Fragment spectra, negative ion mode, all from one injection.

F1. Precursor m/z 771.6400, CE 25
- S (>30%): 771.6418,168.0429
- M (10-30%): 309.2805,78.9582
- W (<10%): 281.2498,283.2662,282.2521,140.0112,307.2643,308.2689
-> Likely the lipid SM 39:1;O2 (C44H89N2O6P, [M-H]-). This scan alone may not settle the call. (p = 0.74). RT 13.0 min.
Assigned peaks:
  168.0429 C4H11NO4P-
  281.2498 C18H33O2-
  307.2643 C20H35O2-
  309.2805 C20H37O2-
  771.6418 C44H88N2O6P- (precursor)

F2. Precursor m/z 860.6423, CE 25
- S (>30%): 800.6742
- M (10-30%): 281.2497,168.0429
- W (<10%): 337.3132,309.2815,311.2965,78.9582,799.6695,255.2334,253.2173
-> Ion formula probably C47H91NO10P-. Some main peaks are unassigned, so the spectrum may be mixed. The spectrum may be mixed. RT 13.1 min.

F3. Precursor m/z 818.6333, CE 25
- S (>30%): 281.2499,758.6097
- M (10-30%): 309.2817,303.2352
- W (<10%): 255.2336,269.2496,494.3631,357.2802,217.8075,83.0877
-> Tentatively the lipid PC O-36:1 (C44H88NO7P, [M+HCOO]-). (p = 0.60). RT 13.1 min.
Assigned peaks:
  83.0877 C6H11-
  255.2336 C16H31O2-
  269.2496 C17H33O2-
  281.2499 C18H33O2-
  309.2817 C20H37O2-
  357.2802 C24H37O2-
  494.3631 C25H53NO6P-
  758.6097 C43H85NO7P- (loss of C2H4O2)

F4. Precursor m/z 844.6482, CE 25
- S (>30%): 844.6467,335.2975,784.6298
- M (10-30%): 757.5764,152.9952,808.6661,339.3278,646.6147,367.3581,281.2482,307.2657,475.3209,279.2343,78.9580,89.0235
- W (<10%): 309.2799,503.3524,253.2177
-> C47H91NO9P-; most likely C46H90NO7P as [M+HCOO]-. No structure assigned. Likely class: Glycerophospholipids. This scan alone may not settle the call. (p = 0.86). RT 13.1 min.
Assigned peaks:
  253.2177 C16H29O2-
  279.2343 C18H31O2-
  307.2657 C20H35O2-
  309.2799 C20H37O2-
  335.2975 C22H39O2-
  339.3278 C22H43O2-
  475.3209 C25H48O6P-
  503.3524 C27H52O6P-
  646.6147 C42H80NO3-
  757.5764 C43H82O8P- (loss of C4H9NO)
  844.6467 C47H91NO9P- (precursor)

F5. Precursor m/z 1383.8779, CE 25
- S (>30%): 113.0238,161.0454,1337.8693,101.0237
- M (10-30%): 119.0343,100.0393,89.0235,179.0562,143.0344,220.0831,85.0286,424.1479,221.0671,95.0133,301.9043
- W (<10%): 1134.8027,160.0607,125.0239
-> The ion is C69H127N2O25-. RT 13.1 min.

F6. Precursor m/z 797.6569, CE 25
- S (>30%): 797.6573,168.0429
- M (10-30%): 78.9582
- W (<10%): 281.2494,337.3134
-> Likely the lipid SM 41:2;O2 (C46H91N2O6P, [M-H]-). (p = 0.88). RT 13.1 min.
Assigned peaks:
  168.0429 C4H11NO4P-
  281.2494 C18H33O2-
  797.6573 C46H90N2O6P- (precursor)

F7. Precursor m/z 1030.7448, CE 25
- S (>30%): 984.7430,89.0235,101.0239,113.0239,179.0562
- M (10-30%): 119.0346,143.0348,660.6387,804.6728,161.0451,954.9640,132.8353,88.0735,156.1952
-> The ion is C56H104NO15-. RT 13.1 min.

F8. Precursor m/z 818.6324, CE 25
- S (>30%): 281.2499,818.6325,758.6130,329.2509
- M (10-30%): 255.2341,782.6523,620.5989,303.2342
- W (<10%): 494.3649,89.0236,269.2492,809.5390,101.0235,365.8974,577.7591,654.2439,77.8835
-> Tentatively the lipid PC O-36:1 (C44H88NO7P, [M+HCOO]-). This scan alone may not settle the call. (p = 0.52). RT 13.2 min.
Assigned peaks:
  255.2341 C16H31O2-
  269.2492 C17H33O2-
  281.2499 C18H33O2-
  303.2342 C20H31O2-
  620.5989 C40H78NO3-
  818.6325 C45H89NO9P- (precursor)

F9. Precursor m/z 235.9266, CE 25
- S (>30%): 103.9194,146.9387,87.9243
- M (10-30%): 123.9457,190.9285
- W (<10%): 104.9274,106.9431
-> Likely inorganic or metal-containing ion. (p = 0.80). RT 13.2 min.

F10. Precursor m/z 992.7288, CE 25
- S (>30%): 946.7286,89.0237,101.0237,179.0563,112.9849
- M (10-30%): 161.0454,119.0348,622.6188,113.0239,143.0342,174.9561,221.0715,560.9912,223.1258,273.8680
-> The ion is C53H102NO15-. RT 13.2 min.

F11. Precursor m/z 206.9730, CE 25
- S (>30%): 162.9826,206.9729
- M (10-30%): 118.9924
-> Likely inorganic or metal-containing ion. (p = 0.80). RT 13.2 min.

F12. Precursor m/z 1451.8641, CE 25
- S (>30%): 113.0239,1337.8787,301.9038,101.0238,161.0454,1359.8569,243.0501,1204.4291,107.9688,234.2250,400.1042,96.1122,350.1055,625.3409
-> Ion formula probably C70H128N2NaO27-. Another ion of the same compound would help confirm this. (p = 0.82). RT 13.2 min.
Assigned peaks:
  101.0238 C4H5O3-
  113.0239 C5H5O3-
  161.0454 C6H9O5-
  243.0501 C8H12NaO7-
  350.1055 C20H16NO5-
  400.1042 C20H18NO8-
  1337.8787 C67H128NNaO23-•

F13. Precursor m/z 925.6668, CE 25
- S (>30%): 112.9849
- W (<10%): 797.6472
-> Likely the lipid SM 42:2;O2 (C47H93N2O6P, [M+CF3COO]-). Another ion of the same compound would help confirm this. (p = 0.85). RT 13.2 min.

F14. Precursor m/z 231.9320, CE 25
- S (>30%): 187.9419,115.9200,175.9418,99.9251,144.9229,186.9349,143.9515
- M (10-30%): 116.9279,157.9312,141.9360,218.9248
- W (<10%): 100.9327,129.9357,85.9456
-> Likely inorganic or metal-containing ion. (p = 0.80). RT 13.2 min.

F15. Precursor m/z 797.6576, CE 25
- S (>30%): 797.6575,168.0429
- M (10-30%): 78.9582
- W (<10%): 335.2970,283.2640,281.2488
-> Likely the lipid SM 41:2;O2 (C46H91N2O6P, [M-H]-). (p = 0.86). RT 13.3 min.
Assigned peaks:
  168.0429 C4H11NO4P-
  281.2488 C18H33O2-
  335.2970 C22H39O2-
  797.6575 C46H90N2O6P- (precursor)

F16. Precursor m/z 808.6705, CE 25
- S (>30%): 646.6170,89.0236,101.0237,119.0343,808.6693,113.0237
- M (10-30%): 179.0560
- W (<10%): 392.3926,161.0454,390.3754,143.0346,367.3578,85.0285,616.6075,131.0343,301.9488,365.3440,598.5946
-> [M-H]- of HexCer 42:2;O2, C48H91NO8. RT 13.3 min.

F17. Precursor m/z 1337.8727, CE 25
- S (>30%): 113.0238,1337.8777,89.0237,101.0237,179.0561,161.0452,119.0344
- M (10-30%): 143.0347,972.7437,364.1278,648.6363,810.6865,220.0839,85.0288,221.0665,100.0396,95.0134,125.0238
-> Tentatively GA1 d20:1/22:0, CCCCCCCCCCCCCCCC=CC(O)C(COC1OC(CO)C(OC2OC(CO)C(OC3OC(CO)C(O)C(OC4OC(CO)C(O)C(O)C4O)C3NC(C)=O)C(O)C2O)C(O)C1O)NC(=O)CCCCCCCCCCCCCCCCCCCCC or a related isomer (C68H126N2O23, [M-H]-). Likely class: Sphingolipids. (p = 0.52). RT 13.3 min.
Assigned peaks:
  89.0237 C3H5O3-
  95.0134 C5H3O2-
  113.0238 C5H5O3-
  119.0344 C4H7O4-
  125.0238 C6H5O3-
  143.0347 C6H7O4-
  161.0452 C6H9O5-
  179.0561 C6H11O6-
  220.0839 C8H14NO6-
  221.0665 C8H13O7-
  972.7437 C57H100N2O10-•
  1337.8777 C68H125N2O23- (precursor)

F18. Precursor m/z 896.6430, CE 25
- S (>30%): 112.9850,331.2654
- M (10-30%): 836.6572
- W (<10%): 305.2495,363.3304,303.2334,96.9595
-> Ion formula probably C50H91NO10P-. Some main peaks are unassigned, so the spectrum may be mixed. RT 13.3 min.

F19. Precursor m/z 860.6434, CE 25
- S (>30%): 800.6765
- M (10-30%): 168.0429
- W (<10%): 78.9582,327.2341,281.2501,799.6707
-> Ion formula probably C47H91NO10P-. Some main peaks are unassigned, so the spectrum may be mixed. The spectrum may be mixed. RT 13.3 min.

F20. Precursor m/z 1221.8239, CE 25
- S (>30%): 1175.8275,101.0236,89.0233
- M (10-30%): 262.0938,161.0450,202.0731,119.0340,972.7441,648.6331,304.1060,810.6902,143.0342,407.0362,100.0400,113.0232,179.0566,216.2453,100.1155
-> The ion is C63H117N2O20-. RT 13.3 min.

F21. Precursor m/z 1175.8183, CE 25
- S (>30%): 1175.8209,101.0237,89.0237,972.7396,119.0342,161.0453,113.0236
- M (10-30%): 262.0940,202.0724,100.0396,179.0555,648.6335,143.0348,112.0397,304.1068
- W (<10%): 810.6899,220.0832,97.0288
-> The ion is C62H115N2O18-. RT 13.3 min.

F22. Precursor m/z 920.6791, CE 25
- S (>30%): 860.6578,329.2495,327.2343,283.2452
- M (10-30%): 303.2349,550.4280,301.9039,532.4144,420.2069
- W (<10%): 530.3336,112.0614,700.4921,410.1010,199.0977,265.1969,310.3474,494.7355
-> Likely the lipid PC O-44:6 (C52H94NO7P, [M+HCOO]-). (p = 0.78). RT 13.3 min.
Assigned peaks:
  199.0977 C10H15O4-
  265.1969 C20H25-
  303.2349 C20H31O2-
  327.2343 C22H31O2-
  329.2495 C22H33O2-
  532.4144 C29H59NO5P-
  550.4280 C36H56NO3-
  860.6578 C51H91NO7P- (loss of C2H4O2)

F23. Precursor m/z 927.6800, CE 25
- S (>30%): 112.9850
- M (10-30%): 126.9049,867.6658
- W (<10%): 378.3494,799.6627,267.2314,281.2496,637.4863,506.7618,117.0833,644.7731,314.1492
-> The ion is C49H97N2NaO10P-. Another ion of the same compound would help confirm this. RT 13.3 min.

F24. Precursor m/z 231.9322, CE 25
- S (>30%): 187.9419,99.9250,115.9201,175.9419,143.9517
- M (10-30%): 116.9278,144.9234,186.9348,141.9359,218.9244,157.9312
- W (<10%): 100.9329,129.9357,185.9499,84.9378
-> Likely inorganic or metal-containing ion. (p = 0.80). RT 13.4 min.

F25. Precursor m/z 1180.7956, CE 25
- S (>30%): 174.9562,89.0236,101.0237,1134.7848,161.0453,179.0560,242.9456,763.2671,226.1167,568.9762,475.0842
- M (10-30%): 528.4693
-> The ion is C61H114NO20-. This scan alone may not settle the call. RT 13.4 min.

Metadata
Species: Homo sapiens
Instrument: ABI Sciex 6600 TripleTOF
Preparation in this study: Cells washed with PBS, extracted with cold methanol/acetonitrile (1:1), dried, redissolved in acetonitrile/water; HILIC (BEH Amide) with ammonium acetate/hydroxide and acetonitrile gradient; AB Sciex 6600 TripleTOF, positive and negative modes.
Material: Cultured cells
Strain: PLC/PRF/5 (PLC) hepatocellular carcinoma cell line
Genotype: circLARP2 knockout
Sample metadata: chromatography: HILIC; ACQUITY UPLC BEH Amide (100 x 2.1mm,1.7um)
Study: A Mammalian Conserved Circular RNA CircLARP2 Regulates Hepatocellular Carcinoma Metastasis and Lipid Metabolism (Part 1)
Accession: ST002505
